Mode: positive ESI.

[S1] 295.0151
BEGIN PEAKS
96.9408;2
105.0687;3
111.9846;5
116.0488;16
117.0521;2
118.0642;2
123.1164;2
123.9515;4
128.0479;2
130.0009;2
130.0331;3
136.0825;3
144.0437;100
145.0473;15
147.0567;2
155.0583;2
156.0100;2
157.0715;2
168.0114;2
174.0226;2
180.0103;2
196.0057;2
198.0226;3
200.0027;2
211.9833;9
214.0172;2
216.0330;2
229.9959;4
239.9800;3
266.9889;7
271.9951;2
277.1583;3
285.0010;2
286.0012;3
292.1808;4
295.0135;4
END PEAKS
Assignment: Tentatively Indolokine A5, O=C(O)c1csc(C(=O)c2c[nH]c3ccccc23)n1 (C13H8N2O3S, [M+Na]+). Another ion of the same compound would help confirm this. Retention 413 s.
Peak assignments: 111.9846 C4H2NOS+ loss of C9H6NNaO2 | 116.0488 C8H6N+ loss of C5H2NNaO3S | 144.0437 C9H6NO+ loss of C4H2NNaO2S | 295.0135 C13H8N2NaO3S+ (precursor)

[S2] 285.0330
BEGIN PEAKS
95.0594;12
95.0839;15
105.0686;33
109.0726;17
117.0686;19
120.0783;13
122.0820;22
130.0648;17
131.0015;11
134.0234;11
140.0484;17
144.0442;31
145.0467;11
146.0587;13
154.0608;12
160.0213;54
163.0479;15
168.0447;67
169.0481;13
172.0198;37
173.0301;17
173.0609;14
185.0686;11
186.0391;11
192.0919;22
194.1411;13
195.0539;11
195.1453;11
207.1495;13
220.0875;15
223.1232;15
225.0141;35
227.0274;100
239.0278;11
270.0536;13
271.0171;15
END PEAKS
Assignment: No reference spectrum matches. Candidate ion formulas, none certain: C11H13N2O3S2+ (score 0.36, explains 84%). Neutral losses: CH2O2 to 239.0278, C2H4O2 to 225.0141. Retention 336 s.

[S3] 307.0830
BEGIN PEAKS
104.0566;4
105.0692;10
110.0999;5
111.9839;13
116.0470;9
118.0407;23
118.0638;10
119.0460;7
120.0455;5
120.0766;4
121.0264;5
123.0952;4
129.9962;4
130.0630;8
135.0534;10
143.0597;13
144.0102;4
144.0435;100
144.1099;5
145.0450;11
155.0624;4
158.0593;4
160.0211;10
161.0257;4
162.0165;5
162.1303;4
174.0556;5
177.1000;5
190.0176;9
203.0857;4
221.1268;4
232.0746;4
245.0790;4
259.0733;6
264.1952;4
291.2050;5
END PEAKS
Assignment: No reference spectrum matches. Candidate ion formulas, none certain: C13H15N4O3S+ (score 0.42, explains 88%). Retention 384 s.

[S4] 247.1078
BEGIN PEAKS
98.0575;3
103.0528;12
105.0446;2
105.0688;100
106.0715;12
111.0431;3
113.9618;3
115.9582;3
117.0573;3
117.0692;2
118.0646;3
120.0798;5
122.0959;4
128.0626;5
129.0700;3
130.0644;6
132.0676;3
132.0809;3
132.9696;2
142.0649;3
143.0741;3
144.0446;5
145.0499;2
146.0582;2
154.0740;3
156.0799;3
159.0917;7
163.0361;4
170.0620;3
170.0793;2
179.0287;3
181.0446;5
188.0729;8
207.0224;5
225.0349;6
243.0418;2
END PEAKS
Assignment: Best ion formula, uncertain: C13H15N2O3+. A better scan would help confirm this. Retention 298 s.
Peak assignments: 103.0528 C8H7+ loss of C5H8N2O3 | 105.0688 C8H9+ loss of C5H6N2O3 | 120.0798 C8H10N+ loss of C5H5NO3 | 130.0644 C9H8N+ loss of C4H7NO3 | 144.0446 C9H6NO+ loss of C4H9NO2 | 159.0917 C10H11N2+ loss of C3H4O3 | 163.0361 C9H7O3+ loss of C4H8N2

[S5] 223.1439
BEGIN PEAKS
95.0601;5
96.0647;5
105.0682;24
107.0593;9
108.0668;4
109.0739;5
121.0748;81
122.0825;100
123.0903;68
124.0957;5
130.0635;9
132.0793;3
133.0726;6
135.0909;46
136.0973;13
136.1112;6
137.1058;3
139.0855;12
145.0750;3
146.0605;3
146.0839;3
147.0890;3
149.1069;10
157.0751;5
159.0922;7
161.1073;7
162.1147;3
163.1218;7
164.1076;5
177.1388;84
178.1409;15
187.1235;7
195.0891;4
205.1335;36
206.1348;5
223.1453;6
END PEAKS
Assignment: Best ion formula, uncertain: C12H19N2O2+. Retention 323 s.
Peak assignments: 95.0601 C5H7N2+ loss of C7H12O2 | 105.0682 C8H9+ loss of C4H10N2O2 | 107.0593 C6H7N2+ loss of C6H12O2 | 109.0739 C6H9N2+ loss of C6H10O2 | 121.0748 C7H9N2+ loss of C5H10O2 | 123.0903 C7H11N2+ loss of C5H8O2 | 130.0635 C9H8N+ loss of C3H11NO2 | 135.0909 C8H11N2+ loss of C4H8O2 | 136.1112 C9H14N+ loss of C3H5NO2 | 139.0855 C7H11N2O+ loss of C5H8O | 149.1069 C9H13N2+ loss of C3H6O2 | 157.0751 C10H9N2+ loss of C2H10O2 | 159.0922 C10H11N2+ loss of C2H8O2 | 161.1073 C10H13N2+ loss of C2H6O2 | 163.1218 C10H15N2+ loss of C2H4O2 | 164.1076 C10H14NO+ loss of C2H5NO | 177.1388 C11H17N2+ loss of CH2O2 | 187.1235 C12H15N2+ loss of 2 H2O | 205.1335 C12H17N2O+ loss of H2O | 223.1453 C12H19N2O2+ (precursor)

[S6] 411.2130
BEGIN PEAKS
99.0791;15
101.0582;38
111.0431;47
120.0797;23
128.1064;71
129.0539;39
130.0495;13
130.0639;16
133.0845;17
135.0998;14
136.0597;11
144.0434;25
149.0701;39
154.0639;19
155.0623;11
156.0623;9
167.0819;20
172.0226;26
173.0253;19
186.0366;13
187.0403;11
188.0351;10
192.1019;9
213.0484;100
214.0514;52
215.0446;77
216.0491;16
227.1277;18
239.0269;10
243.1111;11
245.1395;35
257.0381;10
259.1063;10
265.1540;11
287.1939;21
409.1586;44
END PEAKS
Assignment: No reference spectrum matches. No formula scored well. Neutral losses: C6H10O4 to 265.1540. By mass alone: 135.0998 C6H15O3+. Retention 319 s.

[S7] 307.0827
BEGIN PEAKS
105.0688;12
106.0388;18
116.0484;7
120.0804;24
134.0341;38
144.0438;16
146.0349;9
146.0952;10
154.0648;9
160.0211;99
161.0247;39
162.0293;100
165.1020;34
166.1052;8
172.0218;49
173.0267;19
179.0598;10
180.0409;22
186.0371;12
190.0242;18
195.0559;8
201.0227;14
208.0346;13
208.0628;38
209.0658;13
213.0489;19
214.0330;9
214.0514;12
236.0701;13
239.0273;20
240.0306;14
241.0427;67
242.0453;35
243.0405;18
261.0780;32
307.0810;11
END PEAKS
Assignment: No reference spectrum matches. Candidate ion formulas, none certain: C13H15N4O3S+ (score 0.49, explains 96%). Neutral losses: CH2O2 to 261.0780. Retention 329 s.

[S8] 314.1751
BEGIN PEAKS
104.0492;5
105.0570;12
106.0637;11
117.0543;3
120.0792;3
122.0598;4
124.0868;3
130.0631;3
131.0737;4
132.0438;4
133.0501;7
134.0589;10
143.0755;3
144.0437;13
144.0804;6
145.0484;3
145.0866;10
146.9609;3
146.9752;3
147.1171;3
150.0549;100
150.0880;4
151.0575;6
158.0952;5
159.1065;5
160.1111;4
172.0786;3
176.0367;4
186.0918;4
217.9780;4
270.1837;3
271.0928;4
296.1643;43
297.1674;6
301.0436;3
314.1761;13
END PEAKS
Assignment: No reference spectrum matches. Candidate ion formulas, none certain: C19H24NO3+ (score 0.73, explains 86%); C16H28NO3S+ (score 0.26, explains 90%). The first would be C19H23NO3 as [M+H]+. If C19H24NO3+: main product ions: 296.1643 C19H22NO2+, 186.0918 C12H12NO+, 158.0952 C11H12N+, 150.0549 C8H8NO2+, 145.0866 C7H13O3+, 144.0437 C9H6NO+, 134.0589 C8H8NO+, 106.0637 C7H8N+, 104.0492 C7H6N+. Neutral losses: H2O to 296.1643. Retention 466 s.

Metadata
Sample origin: Photorhabdus or Xenorhabdus
Acquired on: impact
Preparation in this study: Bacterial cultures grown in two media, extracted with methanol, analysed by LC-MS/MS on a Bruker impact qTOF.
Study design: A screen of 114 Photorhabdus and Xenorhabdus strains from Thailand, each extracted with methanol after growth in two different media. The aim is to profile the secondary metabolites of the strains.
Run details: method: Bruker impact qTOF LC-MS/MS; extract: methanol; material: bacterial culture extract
Title: PhotoXeno Thai screen
Keywords: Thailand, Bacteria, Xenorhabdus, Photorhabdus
